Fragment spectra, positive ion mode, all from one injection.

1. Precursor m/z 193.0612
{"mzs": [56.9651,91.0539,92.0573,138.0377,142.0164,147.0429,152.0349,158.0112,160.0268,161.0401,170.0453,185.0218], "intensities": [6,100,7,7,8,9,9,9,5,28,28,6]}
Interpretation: Ranked ion formulas (unconfirmed): C9H9N2O3+ (40% of fragment height). If right, neutral C9H8N2O3, [M+H]+. Assuming C9H9N2O3+: fragment formulas: 152.0349 C7H6NO3+, 91.0539 C7H7+. CE 15.

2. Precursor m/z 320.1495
{"mzs": [72.0810,88.0759,90.0916,130.0499,141.0701,185.0600,187.0757,189.0549,213.0549,231.0654,235.0412,238.0040,255.0542,279.0313,297.0417,297.0764,315.0865,320.1496], "intensities": [11,14,94,4,11,36,20,12,30,8,4,19,9,10,31,13,6,100], "assignment": ["C4H10N+","C4H10NO+","C4H12NO+","C5H8NO3+","C11H9+","C12H9O2+","C12H11O2+","C11H9O3+","","C13H11O4+ (loss of C4H11NO)","","","","","","","","C17H22NO5+ precursor"]}
Interpretation: Best ion formula, uncertain: C17H22NO5+. (p = 0.63). CE 20.

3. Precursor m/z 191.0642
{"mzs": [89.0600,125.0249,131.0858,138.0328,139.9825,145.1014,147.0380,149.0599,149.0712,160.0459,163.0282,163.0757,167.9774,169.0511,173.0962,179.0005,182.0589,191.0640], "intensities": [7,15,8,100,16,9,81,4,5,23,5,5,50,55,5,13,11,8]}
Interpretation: By mass alone: 131.0858 C10H11+. CE 20.

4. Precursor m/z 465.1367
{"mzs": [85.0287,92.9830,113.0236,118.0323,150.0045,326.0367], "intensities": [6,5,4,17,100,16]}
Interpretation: Ranked ion formulas (unconfirmed): C18H29N2O8S2+ (100% of fragment height). Assuming C18H29N2O8S2+: main product ions: 326.0367 C10H16NO7S2+, 118.0323 C4H8NOS+, 113.0236 C5H5O3+, 92.9830 C2H5S2+, 85.0287 C4H5O2+. CE 40.

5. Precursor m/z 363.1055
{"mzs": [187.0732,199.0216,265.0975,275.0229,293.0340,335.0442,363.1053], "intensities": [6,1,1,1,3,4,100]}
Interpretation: Likely formula C16H20O8 ([M+Na]+, ion C16H20NaO8+). CE 10.

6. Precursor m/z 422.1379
{"mzs": [84.0440,85.0281,91.0539,95.0123,130.0495,136.0754,141.0180,195.0583,210.0910,213.1020,224.0703,226.0736,227.0814,227.1176,240.0892,241.0970,255.1126,256.1158], "intensities": [74,17,36,10,17,38,14,11,14,12,13,32,18,50,23,24,100,12], "assignment": ["C4H6NO+","C4H5O2+","C7H7+","C5H3O2+","C5H8NO3+","C8H10NO+","C6H5O4+","C9H11N2OS+","","C13H13N2O+","","C13H10N2O2+•","C13H11N2O2+","C14H15N2O+","C14H12N2O2+•","C14H13N2O2+","C15H15N2O2+",""]}
Interpretation: Likely formula C19H23N3O6S ([M+H]+, ion C19H24N3O6S+). (p = 0.79). CE 50.

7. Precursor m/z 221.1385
{"mzs": [89.0599,89.9638,116.9746,131.9855,132.9697,133.0860,179.1066,198.0242], "intensities": [100,7,5,4,10,6,5,9], "assignment": ["C4H9O2+","","","","","C6H13O3+ (loss of C4H8O2)","",""]}
Interpretation: Likely formula C10H20O5 ([M+H]+, ion C10H21O5+). (p = 0.82). CE 30.
Possible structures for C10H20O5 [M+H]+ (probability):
15-Crown-5, C1COCCOCCOCCOCCO1, p=0.10
none of these, p=0.90

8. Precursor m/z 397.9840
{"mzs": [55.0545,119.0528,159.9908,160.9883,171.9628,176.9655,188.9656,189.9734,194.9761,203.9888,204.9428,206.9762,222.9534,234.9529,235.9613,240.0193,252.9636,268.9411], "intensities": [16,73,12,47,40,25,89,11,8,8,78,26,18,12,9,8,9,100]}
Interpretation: Likely inorganic or metal-containing ion. This scan alone may not settle the call. (p = 0.78). CE 40.

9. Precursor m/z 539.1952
{"mzs": [305.1572,363.1627], "intensities": [12,100], "assignment": ["C12H26NaO7+","C14H28NaO9+"]}
Interpretation: Likely formula C20H36O15 ([M+Na]+, ion C20H36NaO15+). Class: Organooxygen compounds. Another ion of the same compound would help confirm this. (p = 0.90). CE 40.

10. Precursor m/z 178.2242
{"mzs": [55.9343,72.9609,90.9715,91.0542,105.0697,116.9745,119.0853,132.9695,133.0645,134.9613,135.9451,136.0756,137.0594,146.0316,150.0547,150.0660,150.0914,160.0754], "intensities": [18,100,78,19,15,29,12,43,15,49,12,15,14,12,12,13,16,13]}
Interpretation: Not annotated. CE 20.

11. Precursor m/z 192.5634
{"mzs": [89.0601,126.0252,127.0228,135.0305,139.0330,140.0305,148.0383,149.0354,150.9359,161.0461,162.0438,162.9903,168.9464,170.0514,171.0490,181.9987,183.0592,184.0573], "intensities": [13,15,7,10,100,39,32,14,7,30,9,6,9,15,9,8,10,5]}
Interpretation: Not annotated. CE 20.

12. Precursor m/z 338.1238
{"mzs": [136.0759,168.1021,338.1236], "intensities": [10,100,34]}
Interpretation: Ranked ion formulas (unconfirmed): C16H20NO7+ (62% of fragment height). By mass alone: 168.1021 C9H14NO2+, 136.0759 C8H10NO+. CE 20.

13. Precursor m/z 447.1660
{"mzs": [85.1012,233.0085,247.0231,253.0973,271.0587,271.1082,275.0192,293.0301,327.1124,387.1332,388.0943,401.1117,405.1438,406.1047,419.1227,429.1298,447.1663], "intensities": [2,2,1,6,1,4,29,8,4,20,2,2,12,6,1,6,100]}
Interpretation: By mass alone: 85.1012 C6H13+. CE 10.

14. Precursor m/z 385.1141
{"mzs": [149.0601,191.0707,191.1069,208.0020,209.0812,209.1155,209.1284,339.0066,357.0181,385.1184], "intensities": [20,21,5,16,100,27,7,10,5,19], "assignment": ["C9H9O2+","C11H11O3+","C12H15O2+","","C11H13O4+","","","","",""]}
Interpretation: Best ion formula, uncertain: C17H21O10+. Another ion of the same compound would help confirm this. (p = 0.73). CE 20.

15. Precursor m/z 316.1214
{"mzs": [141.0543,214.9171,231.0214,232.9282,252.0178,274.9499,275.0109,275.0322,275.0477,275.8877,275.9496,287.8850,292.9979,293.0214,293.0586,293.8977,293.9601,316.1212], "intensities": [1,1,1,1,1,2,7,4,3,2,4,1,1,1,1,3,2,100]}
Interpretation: Not annotated. CE 10.

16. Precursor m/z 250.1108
{"mzs": [55.9343,56.0495,56.9649,58.0652,58.9951,65.0385,67.0542,69.0698,76.0216,79.0542,84.0444,90.9033,91.0544,95.0490,97.0073,116.9660,186.9357], "intensities": [7,22,51,23,73,16,7,6,45,7,7,5,100,11,4,11,6], "assignment": ["","C3H6N+","","C3H8N+","C2H3S+","C5H5+","C5H7+","C5H9+","C2H6NS+","C6H7+","C4H6NO+","","C7H7+","C6H7O+","","",""]}
Interpretation: Likely formula C10H19NO4S ([M+H]+, ion C10H20NO4S+). Class: Carboxylic acids and derivatives. This scan alone may not settle the call. (p = 0.92). CE 80.

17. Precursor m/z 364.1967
{"mzs": [57.0700,58.0288,69.0700,71.0856,72.0809,85.0285,97.0646,111.1169,112.0757,115.0755,127.0992,128.1071,129.1273,170.1539,239.0000], "intensities": [29,21,25,16,5,5,4,21,54,5,16,20,5,100,5], "assignment": ["C4H9+","C2H4NO+","C5H9+","C5H11+","C4H10N+","C4H5O2+","C6H9O+","C8H15+","C6H10NO+","C6H11O2+","","C7H14NO+","C8H17O+","C10H20NO+",""]}
Interpretation: Likely formula C16H29NO8 ([M+H]+, ion C16H30NO8+). (p = 0.88). CE 60.

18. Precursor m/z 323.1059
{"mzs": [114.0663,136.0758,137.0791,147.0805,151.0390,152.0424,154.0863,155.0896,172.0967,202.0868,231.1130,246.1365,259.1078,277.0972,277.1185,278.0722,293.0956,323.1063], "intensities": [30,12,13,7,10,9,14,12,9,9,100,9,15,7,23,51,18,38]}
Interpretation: Ranked ion formulas (unconfirmed): C15H19N2O4S+ (74% of fragment height). If right, neutral C15H18N2O4S, [M+H]+. Assuming C15H19N2O4S+: assigned ions: 293.0956 C14H17N2O3S+, 277.1185 C14H17N2O4+, 259.1078 C14H15N2O3+, 231.1130 C13H15N2O2+, 202.0868 C12H12NO2+, 172.0967 C8H14NO3+, 155.0896 C9H15S+, 154.0863 C8H12NO2+, 151.0390 C8H7O3+, 147.0805 C10H11O+, 136.0758 C8H10NO+. Losses from the precursor: CH2O to 293.0956. CE 30.

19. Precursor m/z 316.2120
{"mzs": [57.0697,60.0807,81.0697,85.0283,85.0646,95.0855,99.0803,113.0960,155.1066,188.0053,205.0317,214.9178,232.9282,257.1385,271.0965,275.0327,275.0700,316.2119], "intensities": [12,18,11,36,12,40,11,68,100,14,18,30,33,12,17,11,25,42], "assignment": ["C4H9+","C3H10N+","C6H9+","C4H5O2+","C5H9O+","C7H11+","C6H11O+","C7H13O+","C9H15O2+","","","","","C13H21O5+ (loss of C3H9N)","","","","C16H30NO5+ precursor"]}
Interpretation: Likely formula C16H29NO5 ([M+H]+, ion C16H30NO5+). Class: Fatty Acyls. (p = 0.80). CE 30.

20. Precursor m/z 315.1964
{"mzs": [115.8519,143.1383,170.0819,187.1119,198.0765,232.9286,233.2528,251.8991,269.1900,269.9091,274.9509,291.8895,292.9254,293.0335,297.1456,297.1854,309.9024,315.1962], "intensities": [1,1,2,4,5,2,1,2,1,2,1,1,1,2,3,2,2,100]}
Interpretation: Composition C20H27O3+; not identified further. This scan alone may not settle the call. CE 10.

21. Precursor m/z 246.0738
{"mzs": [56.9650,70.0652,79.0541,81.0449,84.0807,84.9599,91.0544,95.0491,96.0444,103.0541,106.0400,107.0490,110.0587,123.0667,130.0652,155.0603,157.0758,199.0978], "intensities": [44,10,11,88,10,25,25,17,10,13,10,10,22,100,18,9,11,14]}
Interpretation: By mass alone: 130.0652 C9H8N+, 123.0667 C5H7N4+, 107.0490 C7H7O+, 106.0400 C5H4N3+, 103.0541 C8H7+, 96.0444 C5H6NO+, 95.0491 C6H7O+, 91.0544 C7H7+, 84.0807 C5H10N+, 81.0449 C4H5N2+, 79.0541 C6H7+, 70.0652 C4H8N+. Often a marker: 130.0652 (indole methylene), 91.0544 (benzyl or tropylium); isomers are possible. CE 60.

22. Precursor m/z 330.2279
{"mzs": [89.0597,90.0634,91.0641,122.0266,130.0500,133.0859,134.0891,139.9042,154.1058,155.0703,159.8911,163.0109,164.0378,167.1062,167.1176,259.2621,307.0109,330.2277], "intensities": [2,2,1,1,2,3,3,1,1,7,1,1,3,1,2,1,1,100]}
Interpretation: Best ion formula, uncertain: C17H32NO5+. CE 10.

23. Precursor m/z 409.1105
{"mzs": [233.0783,234.0816,279.1008,391.1542,409.1105], "intensities": [33,3,7,1,100], "assignment": ["C11H14NaO4+","","","","C17H22NaO10+ precursor"]}
Interpretation: Likely formula C17H22O10 ([M+Na]+, ion C17H22NaO10+). (p = 0.73). CE 10.

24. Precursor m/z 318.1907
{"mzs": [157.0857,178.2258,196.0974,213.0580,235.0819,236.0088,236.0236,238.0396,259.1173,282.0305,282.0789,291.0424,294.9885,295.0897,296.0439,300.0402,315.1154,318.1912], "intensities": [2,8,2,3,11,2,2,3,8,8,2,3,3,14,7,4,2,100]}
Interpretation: Losses from the precursor: C3H9N to 259.1173. By mass alone: 157.0857 C8H13O3+. CE 15.

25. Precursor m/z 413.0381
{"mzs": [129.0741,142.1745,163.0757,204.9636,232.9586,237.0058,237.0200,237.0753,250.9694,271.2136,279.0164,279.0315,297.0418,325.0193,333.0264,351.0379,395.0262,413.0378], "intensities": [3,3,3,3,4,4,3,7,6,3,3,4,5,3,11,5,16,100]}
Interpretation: Ranked ion formulas (unconfirmed): C18H15FKN2O4S+ (75% of fragment height). Losses from the precursor: C6H8O6 to 237.0058. CE 15.

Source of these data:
Organism listed for the study: Homo sapiens
Dataset: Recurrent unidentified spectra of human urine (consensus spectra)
